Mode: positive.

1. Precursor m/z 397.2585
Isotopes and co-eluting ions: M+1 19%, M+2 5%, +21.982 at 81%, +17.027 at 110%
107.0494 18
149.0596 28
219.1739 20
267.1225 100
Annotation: Best ion formula, uncertain: C22H37O6+. Elutes at 55 s. CE 30.

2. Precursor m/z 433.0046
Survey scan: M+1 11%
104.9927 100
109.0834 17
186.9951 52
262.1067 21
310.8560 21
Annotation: Probably not a sample metabolite as such: salt cluster ion, C10H15O10Na6+. This scan alone may not settle the call. Confidence 0.85. Elutes at 55 s. CE 30.

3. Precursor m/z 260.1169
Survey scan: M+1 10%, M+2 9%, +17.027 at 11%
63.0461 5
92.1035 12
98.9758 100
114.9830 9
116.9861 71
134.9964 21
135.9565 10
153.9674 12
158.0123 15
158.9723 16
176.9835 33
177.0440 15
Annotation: Probably not a sample metabolite as such: calcium adduct ion, CaC10H22NO4+. Confidence 0.93. Elutes at 55 s. CE 30.

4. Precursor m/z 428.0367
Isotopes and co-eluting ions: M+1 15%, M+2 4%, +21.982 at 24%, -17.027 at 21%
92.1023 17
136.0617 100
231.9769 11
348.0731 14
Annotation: [M+H]+ of C10H15N5O10P2; best candidate, uncertain: Adenosine 5'-diphosphate, Nc1ncnc2c1ncn2C1OC(COP(=O)(O)OP(=O)(O)O)C(O)C1O. Class: Purine nucleotides. Confidence 0.50. Elutes at 56 s. CE 30.
Candidates for C10H15N5O10P2 [M+H]+, with the chance of each: 50% Adenosine 5'-diphosphate, Nc1ncnc2c1ncn2C1OC(COP(=O)(O)OP(=O)(O)O)C(O)C1O; 5% Adenosine 3',5'-diphosphate, Nc1ncnc2c1ncn2C1OC(COP(=O)(O)O)C(OP(=O)(O)O)C1O; 3% Nc1ncnc2c1ncn2C1OC(COP(=O)(O)O)C(O)(P(=O)(O)O)C1O; 42% none of these

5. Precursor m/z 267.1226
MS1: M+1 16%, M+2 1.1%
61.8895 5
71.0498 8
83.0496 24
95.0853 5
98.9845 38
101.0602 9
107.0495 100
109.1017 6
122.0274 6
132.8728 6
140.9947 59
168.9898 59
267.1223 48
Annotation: Ion formula C14H19O5+; adduct and structure open. This scan alone may not settle the call. Elutes at 57 s. CE 30.

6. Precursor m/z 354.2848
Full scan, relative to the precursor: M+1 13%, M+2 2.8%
59.0500 32 C3H7O+
59.9535 11
71.9187 12
92.1034 16
103.0758 100 C5H11O2+
119.0710 15 C5H11O3+
Annotation: Likely formula C17H36O6 ([M+NH4]+, ion C17H40NO6+). Confidence 0.90. Elutes at 57 s. CE 30.
Candidates for C17H36O6 [M+NH4]+, with the chance of each: 26% CCCCOCCOCCOCOCCOCCOCCCC; 74% none of these

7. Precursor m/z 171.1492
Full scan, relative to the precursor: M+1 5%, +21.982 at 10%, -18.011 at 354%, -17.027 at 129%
58.9489 8
72.0451 43 C3H6NO+ (C6H13N lost)
83.0860 11 C6H11+ (C3H8N2O lost)
89.0715 76 C3H9N2O+ (C6H10 lost)
171.1492 100 C9H19N2O+ precursor
Annotation: Likely formula C9H18N2O ([M+H]+, ion C9H19N2O+). Confidence 0.90. Elutes at 57 s. CE 30.
Candidates for C9H18N2O [M+H]+, with the chance of each: 14% 3-Cyclohexyl-1,1-dimethylurea, CN(C)C(=O)NC1CCCCC1; 86% none of these

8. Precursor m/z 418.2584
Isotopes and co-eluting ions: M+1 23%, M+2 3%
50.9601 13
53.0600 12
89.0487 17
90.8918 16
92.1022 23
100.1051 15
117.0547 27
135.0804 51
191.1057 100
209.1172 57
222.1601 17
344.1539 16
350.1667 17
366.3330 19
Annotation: Best ion formula, uncertain: C24H36NO5+. This scan alone may not settle the call. Elutes at 57 s. CE 30.

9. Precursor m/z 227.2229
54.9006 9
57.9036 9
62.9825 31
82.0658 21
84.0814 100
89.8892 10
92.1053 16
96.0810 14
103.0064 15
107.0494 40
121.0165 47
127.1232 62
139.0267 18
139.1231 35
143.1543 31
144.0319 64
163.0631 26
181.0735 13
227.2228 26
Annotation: Best ion formula, uncertain: C12H27N4+. The spectrum may be mixed. Elutes at 58 s. CE 30.

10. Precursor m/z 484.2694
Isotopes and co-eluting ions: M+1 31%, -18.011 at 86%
79.0218 19
92.1034 32
135.0804 64 C9H11O+
209.1173 100 C12H17O3+
Annotation: Best ion formula, uncertain: C28H38NO6+. Another ion of the same compound would help confirm this. Confidence 0.82. Elutes at 58 s. CE 30.

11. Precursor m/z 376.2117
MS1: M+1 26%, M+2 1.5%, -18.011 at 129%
92.1016 15
113.8999 16
135.0803 71 C9H11O+
135.1167 25 C10H15+
140.1299 15
161.0951 15
177.0000 14
191.1065 100 C12H15O2+ from *C(C)(C)c1ccc(OCC2CO2)cc1
209.1172 85 C12H17O3+ from *C(C)(C)c1ccc(OCC(O)CO)cc1
Annotation: [M+NH4]+ of C21H26O5, probably Bisphenol A (2,3-dihydroxypropyl) glycidyl ether, CC(C)(c1ccc(OCC(O)CO)cc1)c1ccc(OCC2CO2)cc1. Confidence 0.86. Elutes at 58 s. CE 30.
Candidates for C21H26O5 [M+NH4]+, with the chance of each: 86% Bisphenol A (2,3-dihydroxypropyl) glycidyl ether, CC(C)(c1ccc(OCC(O)CO)cc1)c1ccc(OCC2CO2)cc1; 14% none of these

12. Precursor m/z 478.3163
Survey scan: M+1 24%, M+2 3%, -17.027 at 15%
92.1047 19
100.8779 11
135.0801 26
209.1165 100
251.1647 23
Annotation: Best ion formula, uncertain: C27H44NO6+. This scan alone may not settle the call. Elutes at 59 s. CE 30.

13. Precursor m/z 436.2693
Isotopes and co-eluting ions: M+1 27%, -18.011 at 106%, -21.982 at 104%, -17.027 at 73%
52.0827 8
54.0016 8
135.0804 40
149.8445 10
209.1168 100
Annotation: Best ion formula, uncertain: C24H38NO6+. Elutes at 59 s. CE 30.

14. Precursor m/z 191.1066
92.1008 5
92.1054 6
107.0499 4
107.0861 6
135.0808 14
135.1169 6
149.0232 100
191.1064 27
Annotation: Ion formula C12H15O2+; adduct and structure open. Another ion of the same compound would help confirm this. Much of the strong signal is not assigned to this ion. The spectrum may be mixed. Elutes at 59 s. CE 30.

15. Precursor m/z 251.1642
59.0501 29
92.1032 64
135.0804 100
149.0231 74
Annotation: Best ion formula, uncertain: C15H23O3+. Much of the strong signal is not assigned to this ion. The spectrum may be mixed. Elutes at 59 s. CE 30.

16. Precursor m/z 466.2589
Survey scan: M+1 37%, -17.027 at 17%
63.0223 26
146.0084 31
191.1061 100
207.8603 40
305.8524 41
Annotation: Ion formula C28H36NO5+; adduct and structure open. This scan alone may not settle the call. Elutes at 59 s. CE 30.

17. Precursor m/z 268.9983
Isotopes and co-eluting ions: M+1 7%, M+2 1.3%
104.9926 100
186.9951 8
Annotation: Probably not a sample metabolite as such: salt cluster ion, C6H9O6Na4+. Confidence 0.97. Elutes at 60 s. CE 30.

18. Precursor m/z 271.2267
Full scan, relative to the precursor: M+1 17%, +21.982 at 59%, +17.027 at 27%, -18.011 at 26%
69.0708 72 C5H9+
109.1012 100 C8H13+ (C8H18O3 lost)
113.1447 82
127.1122 82 C8H15O+ (C8H16O2 lost)
205.9872 94
Annotation: Best ion formula, uncertain: C16H31O3+. Confidence 0.89. Elutes at 60 s. CE 30.
Candidates for C16H30O3 [M+H]+, with the chance of each: 14% Octanoic anhydride, CCCCCCCC(=O)OC(=O)CCCCCCC; 7% 2-[3-[4-(oxolan-2-yl)butan-2-yloxy]butyl]oxolane, CC(CCC1CCCO1)OC(C)CCC1CCCO1; 3% 4-(oxolan-2-yl)butan-2-yl octanoate, CCCCCCCC(=O)OC(C)CCC1CCCO1; 3% 9-Oxohexadecanoic acid, CCCCCCCC(=O)CCCCCCCC(=O)O; 73% none of these

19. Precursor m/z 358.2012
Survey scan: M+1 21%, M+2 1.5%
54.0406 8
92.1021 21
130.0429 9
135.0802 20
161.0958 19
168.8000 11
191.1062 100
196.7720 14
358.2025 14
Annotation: Ion formula C21H28NO4+; adduct and structure open. This scan alone may not settle the call. Elutes at 61 s. CE 30.

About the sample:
Organism: Homo sapiens
Acquired on: Thermo Q Exactive Orbitrap
This injection: material: cultured CD34+-derived reticulocytes; extract: MeOH:MeCN:H2O (5:3:2); method: lipidomics, positive mode
Study: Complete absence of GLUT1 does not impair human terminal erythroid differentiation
